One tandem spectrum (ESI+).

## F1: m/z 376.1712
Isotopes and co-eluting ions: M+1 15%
(74.0600, 5674) [C3H8NO+]  (84.0441, 10000) [C4H6NO+]  (84.0806, 4265) [C5H10N+]  (86.0965, 8599) [C5H12N+]  (102.0550, 2666) [C4H8NO2+]  (141.0665, 2048) [C6H9N2O2+]  (340.9698, 2069)
-> Likely formula C15H25N3O8 ([M+H]+, ion C15H26N3O8+). Class: Polypeptides. This scan alone may not settle the call. RT 10.1 min. Collision energy 50.

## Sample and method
Instrument: Thermo Orbitrap Exploris 240
This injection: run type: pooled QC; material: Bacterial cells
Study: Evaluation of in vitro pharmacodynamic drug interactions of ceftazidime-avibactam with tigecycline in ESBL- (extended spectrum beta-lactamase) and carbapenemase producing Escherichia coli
